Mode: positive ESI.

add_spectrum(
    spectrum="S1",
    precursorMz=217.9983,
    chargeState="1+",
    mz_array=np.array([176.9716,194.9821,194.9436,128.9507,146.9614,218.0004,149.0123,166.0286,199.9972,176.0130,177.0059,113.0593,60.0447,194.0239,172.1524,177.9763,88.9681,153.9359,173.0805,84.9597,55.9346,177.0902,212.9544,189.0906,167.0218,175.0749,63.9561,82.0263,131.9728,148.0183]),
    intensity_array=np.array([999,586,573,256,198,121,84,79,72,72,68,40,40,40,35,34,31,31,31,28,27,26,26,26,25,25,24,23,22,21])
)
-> Likely inorganic or metal-containing ion. Elutes at 1.5 min.

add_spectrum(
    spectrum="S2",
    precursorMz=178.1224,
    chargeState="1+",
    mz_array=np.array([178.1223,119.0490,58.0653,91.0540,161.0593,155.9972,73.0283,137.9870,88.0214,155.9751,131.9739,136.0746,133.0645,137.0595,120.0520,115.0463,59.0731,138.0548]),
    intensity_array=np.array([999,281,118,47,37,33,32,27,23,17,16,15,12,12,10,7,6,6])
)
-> Ion C11H16NO+, likely [M+H]+ of C11H15NO; structure open. This scan alone may not settle the call. Elutes at 1.5 min.
Peaks:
- 178.1223 C11H16NO+ precursor
- 136.0746 C8H10NO+ loss of C3H6
- 133.0645 C9H9O+ loss of C2H7N
- 119.0490 C8H7O+ loss of C3H9N
- 91.0540 C7H7+ loss of C4H9NO
- 58.0653 C3H8N+

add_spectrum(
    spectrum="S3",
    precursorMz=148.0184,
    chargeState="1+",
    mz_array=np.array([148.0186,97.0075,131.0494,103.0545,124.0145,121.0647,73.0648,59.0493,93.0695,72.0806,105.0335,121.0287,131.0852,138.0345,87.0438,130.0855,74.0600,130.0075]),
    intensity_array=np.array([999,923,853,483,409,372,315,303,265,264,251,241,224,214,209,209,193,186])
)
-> Best ion formula, uncertain: C11H2N+. Possibly formed in the source. Elutes at 1.6 min.

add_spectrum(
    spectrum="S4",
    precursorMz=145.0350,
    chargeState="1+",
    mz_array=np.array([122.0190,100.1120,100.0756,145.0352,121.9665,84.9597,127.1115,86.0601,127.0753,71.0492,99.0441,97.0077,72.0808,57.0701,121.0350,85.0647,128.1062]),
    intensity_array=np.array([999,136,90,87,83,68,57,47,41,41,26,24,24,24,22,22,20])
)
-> No confident formula. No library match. Elutes at 1.6 min.

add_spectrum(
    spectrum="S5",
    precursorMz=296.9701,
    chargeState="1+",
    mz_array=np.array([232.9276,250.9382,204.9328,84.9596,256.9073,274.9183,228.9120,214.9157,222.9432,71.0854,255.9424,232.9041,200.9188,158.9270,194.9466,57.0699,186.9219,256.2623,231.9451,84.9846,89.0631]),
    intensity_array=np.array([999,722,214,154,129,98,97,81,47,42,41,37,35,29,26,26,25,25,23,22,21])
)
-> Likely inorganic or metal-containing ion. Elutes at 1.6 min.

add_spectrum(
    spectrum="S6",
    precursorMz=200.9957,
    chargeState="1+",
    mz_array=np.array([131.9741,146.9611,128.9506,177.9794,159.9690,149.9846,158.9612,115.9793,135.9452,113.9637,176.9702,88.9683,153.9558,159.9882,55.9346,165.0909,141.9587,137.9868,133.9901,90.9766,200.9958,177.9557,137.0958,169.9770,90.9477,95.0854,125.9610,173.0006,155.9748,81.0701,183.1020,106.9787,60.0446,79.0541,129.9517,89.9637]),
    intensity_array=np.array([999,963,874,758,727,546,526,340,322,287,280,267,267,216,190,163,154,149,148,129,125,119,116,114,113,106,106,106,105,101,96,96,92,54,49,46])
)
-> Likely inorganic or metal-containing ion. Elutes at 1.6 min.

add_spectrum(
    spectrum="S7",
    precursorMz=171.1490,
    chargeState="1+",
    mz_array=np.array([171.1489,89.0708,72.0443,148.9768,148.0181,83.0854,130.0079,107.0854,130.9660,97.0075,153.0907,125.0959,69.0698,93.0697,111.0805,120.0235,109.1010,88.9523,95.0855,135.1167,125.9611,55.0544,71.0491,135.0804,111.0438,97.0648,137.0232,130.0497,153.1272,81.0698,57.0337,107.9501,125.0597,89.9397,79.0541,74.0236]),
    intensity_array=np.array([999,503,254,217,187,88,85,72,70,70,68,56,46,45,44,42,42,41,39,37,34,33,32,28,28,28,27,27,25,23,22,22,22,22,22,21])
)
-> Tentatively 3-Cyclohexyl-1,1-dimethylurea, CN(C)C(=O)NC1CCCCC1 or a related isomer (C9H18N2O, [M+H]+). Elutes at 1.7 min.
Peaks:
- 171.1489 C9H19N2O+ precursor
- 125.0959 C8H13O+ loss of CH6N2
- 111.0805 C7H11O+ loss of C2H8N2
- 109.1010 C8H13+ loss of CH6N2O
- 107.0854 C8H11+ loss of CH8N2O
- 97.0648 C6H9O+ loss of C3H10N2
- 95.0855 C7H11+ loss of C2H8N2O
- 93.0697 C7H9+ loss of C2H10N2O
- 89.0708 C3H9N2O+ loss of C6H10
- 83.0854 C6H11+ loss of C3H8N2O
- 81.0698 C6H9+ loss of C3H10N2O
- 79.0541 C6H7+ loss of C3H12N2O
- 72.0443 C3H6NO+ loss of C6H13N
- 71.0491 C4H7O+
- 69.0698 C5H9+
- 57.0337 C3H5O+
- 55.0544 C4H7+
Chance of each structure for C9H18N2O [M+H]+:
- 3-Cyclohexyl-1,1-dimethylurea, CN(C)C(=O)NC1CCCCC1, p=0.48
- something else, p=0.52

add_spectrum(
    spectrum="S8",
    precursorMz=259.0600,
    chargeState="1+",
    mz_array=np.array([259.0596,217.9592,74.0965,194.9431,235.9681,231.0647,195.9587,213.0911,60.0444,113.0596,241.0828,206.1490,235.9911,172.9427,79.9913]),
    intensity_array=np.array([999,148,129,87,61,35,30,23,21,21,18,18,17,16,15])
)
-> Ion formula C14H11O5+; adduct and structure open. This scan alone may not settle the call. Elutes at 1.7 min.

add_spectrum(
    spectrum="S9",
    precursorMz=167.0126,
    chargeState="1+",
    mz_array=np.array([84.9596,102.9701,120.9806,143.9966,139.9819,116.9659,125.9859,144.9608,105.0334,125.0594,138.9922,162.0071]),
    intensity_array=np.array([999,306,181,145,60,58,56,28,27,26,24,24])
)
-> Likely inorganic or metal-containing ion. Elutes at 1.8 min.

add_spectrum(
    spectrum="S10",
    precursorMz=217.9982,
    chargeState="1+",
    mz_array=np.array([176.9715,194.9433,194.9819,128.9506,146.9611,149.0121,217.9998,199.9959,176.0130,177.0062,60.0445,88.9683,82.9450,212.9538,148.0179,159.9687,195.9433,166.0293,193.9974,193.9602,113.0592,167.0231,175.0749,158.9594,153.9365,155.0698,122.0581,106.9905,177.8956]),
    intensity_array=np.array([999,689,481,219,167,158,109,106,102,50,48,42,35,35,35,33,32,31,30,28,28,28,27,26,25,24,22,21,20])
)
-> Probably not a sample metabolite as such: iron adduct ion, FeC5H10N2O4+. This scan alone may not settle the call. Elutes at 1.8 min.

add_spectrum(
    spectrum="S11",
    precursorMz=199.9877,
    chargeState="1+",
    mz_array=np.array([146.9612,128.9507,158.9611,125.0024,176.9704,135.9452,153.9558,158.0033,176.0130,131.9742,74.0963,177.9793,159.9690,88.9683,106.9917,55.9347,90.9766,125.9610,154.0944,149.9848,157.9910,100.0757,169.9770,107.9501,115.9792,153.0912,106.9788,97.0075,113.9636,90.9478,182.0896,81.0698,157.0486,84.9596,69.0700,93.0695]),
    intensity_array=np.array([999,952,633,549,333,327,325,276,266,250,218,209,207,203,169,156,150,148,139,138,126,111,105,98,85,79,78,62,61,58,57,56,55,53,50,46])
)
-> Probably not a sample metabolite as such: iron adduct ion, FeC5H8N2O3+. Elutes at 1.9 min.

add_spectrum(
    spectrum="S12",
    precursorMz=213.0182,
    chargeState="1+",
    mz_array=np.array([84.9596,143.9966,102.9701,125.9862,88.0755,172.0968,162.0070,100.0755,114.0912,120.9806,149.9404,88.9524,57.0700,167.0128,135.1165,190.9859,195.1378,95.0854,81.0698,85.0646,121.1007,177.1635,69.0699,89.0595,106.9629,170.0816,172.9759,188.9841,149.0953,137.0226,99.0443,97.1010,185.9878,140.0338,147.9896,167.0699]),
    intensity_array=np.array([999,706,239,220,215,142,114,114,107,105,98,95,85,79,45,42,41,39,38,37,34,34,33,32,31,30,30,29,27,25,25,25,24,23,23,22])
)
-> Probably not a sample metabolite as such: calcium adduct ion, CaC6H9N2O4+. Elutes at 1.9 min.

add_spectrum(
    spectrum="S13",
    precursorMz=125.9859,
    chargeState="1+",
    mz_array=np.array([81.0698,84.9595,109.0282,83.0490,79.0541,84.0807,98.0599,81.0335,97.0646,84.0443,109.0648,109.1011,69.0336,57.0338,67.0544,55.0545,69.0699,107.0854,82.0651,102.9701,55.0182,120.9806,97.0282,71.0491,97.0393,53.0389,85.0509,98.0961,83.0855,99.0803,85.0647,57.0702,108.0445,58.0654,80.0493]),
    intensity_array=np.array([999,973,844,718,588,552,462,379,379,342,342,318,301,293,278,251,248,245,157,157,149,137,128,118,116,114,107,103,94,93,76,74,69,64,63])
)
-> No confident formula. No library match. Elutes at 1.9 min.

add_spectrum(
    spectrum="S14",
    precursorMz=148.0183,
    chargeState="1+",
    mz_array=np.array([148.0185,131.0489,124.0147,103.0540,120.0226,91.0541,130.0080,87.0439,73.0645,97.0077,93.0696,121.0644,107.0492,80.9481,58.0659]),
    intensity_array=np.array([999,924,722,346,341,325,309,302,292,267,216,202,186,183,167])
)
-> Precursor loses H2O to 130.0080, CO to 120.0226. By mass alone: 87.0439 C4H7O2+. No confident formula. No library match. Elutes at 1.9 min.

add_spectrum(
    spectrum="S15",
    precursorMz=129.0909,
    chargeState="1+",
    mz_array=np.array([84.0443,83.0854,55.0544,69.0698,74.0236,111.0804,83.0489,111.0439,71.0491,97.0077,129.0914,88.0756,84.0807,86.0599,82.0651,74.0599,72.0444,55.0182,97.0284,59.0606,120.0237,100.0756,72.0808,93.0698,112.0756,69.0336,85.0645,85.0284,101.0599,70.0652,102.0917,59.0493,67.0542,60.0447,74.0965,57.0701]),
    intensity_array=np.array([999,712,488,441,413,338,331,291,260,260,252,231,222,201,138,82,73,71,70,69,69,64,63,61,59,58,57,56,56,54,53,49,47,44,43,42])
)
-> Precursor loses H2O to 111.0804, CH2O2 to 83.0854, C2H6O to 83.0489, C2H4O2 to 69.0698. By mass alone: 111.0804 C7H11O+, 101.0599 C5H9O2+, 100.0756 C5H10NO+, 88.0756 C4H10NO+, 86.0599 C4H8NO+, 85.0645 C5H9O+, 85.0284 C4H5O2+, 84.0807 C5H10N+, 84.0443 C4H6NO+, 83.0854 C6H11+, 83.0489 C5H7O+, 82.0651 C5H8N+, 74.0599 C3H8NO+, 72.0808 C4H10N+, 72.0444 C3H6NO+, 71.0491 C4H7O+, 70.0652 C4H8N+, 69.0698 C5H9+, 69.0336 C4H5O+, 59.0606 C2H7N2+, 55.0544 C4H7+, 55.0182 C3H3O+. No confident formula. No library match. Elutes at 1.9 min.

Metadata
MS platform: Q Exactive
Study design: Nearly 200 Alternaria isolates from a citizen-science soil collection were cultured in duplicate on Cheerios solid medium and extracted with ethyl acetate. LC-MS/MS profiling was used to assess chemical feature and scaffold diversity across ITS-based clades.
Run type: blank
Method: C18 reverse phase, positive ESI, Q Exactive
Data set: Chemical and Genetic Fungal Diversity
Tags: LCMS, ALTERNARIA
